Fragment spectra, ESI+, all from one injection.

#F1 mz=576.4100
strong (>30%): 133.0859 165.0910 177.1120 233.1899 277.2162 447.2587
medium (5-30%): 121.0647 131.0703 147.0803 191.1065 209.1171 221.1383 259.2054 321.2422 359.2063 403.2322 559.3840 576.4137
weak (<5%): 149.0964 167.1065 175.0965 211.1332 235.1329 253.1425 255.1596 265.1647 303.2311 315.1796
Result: Tentatively Anapoe-X-114, CC(C)(C)CC(C)(C)c1ccc(OCCOCCOCCOCCOCCOCCOCCOCCO)cc1 (C30H54O9, [M+NH4]+). Likely class: Benzene and substituted derivatives. Confidence 0.61. Eluted at 348 s.
Peak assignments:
m/z 121.0647 C8H9O+
m/z 131.0703 C6H11O3+
m/z 133.0859 C6H13O3+
m/z 147.0803 C10H11O+
m/z 165.0910 C10H13O2+
m/z 167.1065 C10H15O2+
m/z 175.0965 C8H15O4+
m/z 177.1120 C8H17O4+
m/z 191.1065 C12H15O2+
m/z 209.1171 C12H17O3+
m/z 211.1332 C12H19O3+
m/z 221.1383 C10H21O5+
m/z 233.1899 C16H25O+
m/z 235.1329 C14H19O3+
m/z 259.2054 C18H27O+
m/z 277.2162 C18H29O2+
m/z 359.2063 C18H31O7+
m/z 403.2322 C20H35O8+
m/z 447.2587 C22H39O9+
m/z 559.3840 C30H55O9+ (NH3 lost)
m/z 576.4137 precursor
Possible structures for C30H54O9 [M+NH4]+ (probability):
Anapoe-X-114, CC(C)(C)CC(C)(C)c1ccc(OCCOCCOCCOCCOCCOCCOCCOCCO)cc1 (61%)
something else (39%)

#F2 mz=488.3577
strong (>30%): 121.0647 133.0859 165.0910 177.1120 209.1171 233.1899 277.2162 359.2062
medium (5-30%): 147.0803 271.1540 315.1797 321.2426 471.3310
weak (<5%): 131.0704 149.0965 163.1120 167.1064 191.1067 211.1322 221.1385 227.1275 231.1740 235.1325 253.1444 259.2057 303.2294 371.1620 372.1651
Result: Likely CC(C)(C)CC(C)(C)c1ccc(OCCOCCOCCOCCOCCOCCO)cc1 (C26H46O7, [M+NH4]+). Likely class: Benzene and substituted derivatives. Confidence 0.73. Eluted at 362 s.
Peak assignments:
m/z 121.0647 C8H9O+
m/z 147.0803 C10H11O+
m/z 165.0910 C10H13O2+
m/z 209.1171 C12H17O3+
m/z 233.1899 C16H25O+ from *CCOc1ccc(C(C)(C)CC(C)(C)C)cc1
m/z 259.2057 C18H27O+
m/z 271.1540 C14H23O5+
m/z 315.1797 C16H27O6+
m/z 359.2062 C18H31O7+ from *c1ccc(OCCOCCOCCOCCOCCOCCO)cc1
m/z 471.3310 C26H47O7+ (NH3 lost)
Possible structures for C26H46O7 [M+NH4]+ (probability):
CC(C)(C)CC(C)(C)c1ccc(OCCOCCOCCOCCOCCOCCO)cc1 (73%)
something else (27%)

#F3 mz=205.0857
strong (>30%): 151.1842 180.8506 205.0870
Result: Best ion formula, uncertain: C12H13O3+. A better scan would help confirm this. Eluted at 439 s.

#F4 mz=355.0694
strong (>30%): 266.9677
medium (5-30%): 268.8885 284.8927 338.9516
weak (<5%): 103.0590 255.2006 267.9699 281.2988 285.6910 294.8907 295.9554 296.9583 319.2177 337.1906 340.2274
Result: Reads as siloxane background ion. A better scan would help confirm this. Confidence 0.93. Eluted at 450 s.

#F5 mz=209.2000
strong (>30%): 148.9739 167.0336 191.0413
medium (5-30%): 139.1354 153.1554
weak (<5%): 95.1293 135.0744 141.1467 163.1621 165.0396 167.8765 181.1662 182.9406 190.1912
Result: Reads as siloxane background ion. A better scan would help confirm this. Confidence 0.93. Eluted at 418 s.

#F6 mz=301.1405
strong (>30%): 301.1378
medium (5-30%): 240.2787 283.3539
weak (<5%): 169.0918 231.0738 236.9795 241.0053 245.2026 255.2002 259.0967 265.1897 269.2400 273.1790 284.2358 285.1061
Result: Composition C16H22NaO4+; not identified further. Another ion of the same compound would help confirm this. Eluted at 395 s.

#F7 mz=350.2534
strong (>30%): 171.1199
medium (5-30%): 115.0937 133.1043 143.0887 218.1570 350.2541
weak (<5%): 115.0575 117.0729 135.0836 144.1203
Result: Tentative formulas, best first: C21H36NOS+, score 0.43. Eluted at 455 s.

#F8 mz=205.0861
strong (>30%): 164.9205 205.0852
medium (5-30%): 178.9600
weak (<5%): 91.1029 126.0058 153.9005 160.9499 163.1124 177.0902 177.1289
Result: Reads as inorganic or metal-containing ion. Confidence 0.80. Eluted at 162 s.

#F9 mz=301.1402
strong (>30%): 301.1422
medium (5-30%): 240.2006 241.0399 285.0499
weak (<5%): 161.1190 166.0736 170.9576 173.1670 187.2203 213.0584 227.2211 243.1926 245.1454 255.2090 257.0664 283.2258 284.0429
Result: Composition C16H22NaO4+; not identified further. Another ion of the same compound would help confirm this. Eluted at 444 s.

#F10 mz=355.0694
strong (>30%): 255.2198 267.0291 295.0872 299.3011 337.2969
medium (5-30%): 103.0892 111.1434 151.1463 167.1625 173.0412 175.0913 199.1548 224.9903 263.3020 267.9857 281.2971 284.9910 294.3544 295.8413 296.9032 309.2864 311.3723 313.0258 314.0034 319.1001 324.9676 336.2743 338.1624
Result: Reads as siloxane background ion. A better scan would help confirm this. Confidence 0.93. Eluted at 392 s.

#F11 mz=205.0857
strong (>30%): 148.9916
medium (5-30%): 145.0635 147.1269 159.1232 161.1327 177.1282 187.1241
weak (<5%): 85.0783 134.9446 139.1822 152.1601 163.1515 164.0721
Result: Best ion formula, uncertain: C12H13O3+. A better scan would help confirm this. Much of the strong signal is not assigned to this ion. Eluted at 204 s.

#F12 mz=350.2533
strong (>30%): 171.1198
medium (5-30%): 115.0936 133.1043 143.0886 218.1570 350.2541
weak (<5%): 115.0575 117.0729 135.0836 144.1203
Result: Tentative formulas, best first: C21H36NOS+, score 0.45. Eluted at 415 s.

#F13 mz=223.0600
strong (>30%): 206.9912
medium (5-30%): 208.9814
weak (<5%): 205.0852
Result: Reads as siloxane background ion. A better scan would help confirm this. Confidence 0.93. Eluted at 448 s.

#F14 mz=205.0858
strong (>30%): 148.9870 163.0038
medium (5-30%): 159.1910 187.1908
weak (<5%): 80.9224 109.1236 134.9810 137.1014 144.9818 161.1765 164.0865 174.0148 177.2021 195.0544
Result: Best ion formula, uncertain: C12H13O3+. A better scan would help confirm this. Much of the strong signal is not assigned to this ion. Eluted at 280 s.

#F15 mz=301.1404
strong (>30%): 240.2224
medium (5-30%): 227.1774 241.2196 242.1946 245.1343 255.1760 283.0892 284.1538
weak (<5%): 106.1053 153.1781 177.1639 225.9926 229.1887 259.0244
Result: Composition C16H22NaO4+; not identified further. Another ion of the same compound would help confirm this. Eluted at 422 s.

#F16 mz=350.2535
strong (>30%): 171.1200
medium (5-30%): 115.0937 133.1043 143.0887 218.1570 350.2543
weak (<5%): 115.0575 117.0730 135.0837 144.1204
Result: Tentative formulas, best first: C21H36NOS+, score 0.43. Eluted at 359 s.

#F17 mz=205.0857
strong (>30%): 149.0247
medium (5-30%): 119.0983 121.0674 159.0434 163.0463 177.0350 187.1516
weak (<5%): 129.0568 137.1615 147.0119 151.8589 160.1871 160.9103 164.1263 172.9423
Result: Ion C12H13O3+, likely [M+H]+ of C12H12O3; structure open. Confidence 0.73. Eluted at 248 s.
Peak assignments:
m/z 149.0247 C8H5O3+ (C4H8 lost)
m/z 159.0434 C10H7O2+ (C2H6O lost)

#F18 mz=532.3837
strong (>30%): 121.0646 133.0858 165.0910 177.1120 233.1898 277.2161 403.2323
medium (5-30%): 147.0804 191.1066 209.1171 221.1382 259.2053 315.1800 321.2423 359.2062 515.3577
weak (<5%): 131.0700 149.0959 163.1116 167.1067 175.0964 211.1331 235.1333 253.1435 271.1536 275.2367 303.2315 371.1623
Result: Likely CC(C)(C)CC(C)(C)c1ccc(OCCOCCOCCOCCOCCOCCOCCO)cc1 (C28H50O8, [M+NH4]+). Likely class: Benzene and substituted derivatives. Confidence 0.74. Eluted at 355 s.
Peak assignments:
m/z 121.0646 C8H9O+
m/z 147.0804 C10H11O+
m/z 149.0959 C10H13O+
m/z 165.0910 C10H13O2+
m/z 191.1066 C12H15O2+
m/z 209.1171 C12H17O3+
m/z 233.1898 C16H25O+ from *CCOc1ccc(C(C)(C)CC(C)(C)C)cc1
m/z 259.2053 C18H27O+
m/z 277.2161 C18H29O2+ from *CCOCCOc1ccc(C(C)(C)CC(C)(C)C)cc1
m/z 315.1800 C16H27O6+
m/z 359.2062 C18H31O7+
m/z 403.2323 C20H35O8+ from *c1ccc(OCCOCCOCCOCCOCCOCCOCCO)cc1
m/z 515.3577 C28H51O8+ (NH3 lost)
Possible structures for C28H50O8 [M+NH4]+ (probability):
CC(C)(C)CC(C)(C)c1ccc(OCCOCCOCCOCCOCCOCCOCCO)cc1 (74%)
something else (26%)

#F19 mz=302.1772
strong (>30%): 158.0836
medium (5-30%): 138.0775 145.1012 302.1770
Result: Ion C16H21FN5+, likely [M+H]+ of C16H20FN5; structure open. Confidence 0.71. Eluted at 254 s.
Peak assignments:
m/z 138.0775 C5H8N5+
m/z 145.1012 C11H13+
m/z 158.0836 C5H9FN5+
m/z 302.1770 precursor
Possible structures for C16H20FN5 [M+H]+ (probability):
Indaziflam, Cc1ccc2c(c1)C(Nc1nc(N)nc(C(C)F)n1)C(C)C2 (31%)
something else (69%)

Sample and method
MS platform: LTQ Velos ETD
Run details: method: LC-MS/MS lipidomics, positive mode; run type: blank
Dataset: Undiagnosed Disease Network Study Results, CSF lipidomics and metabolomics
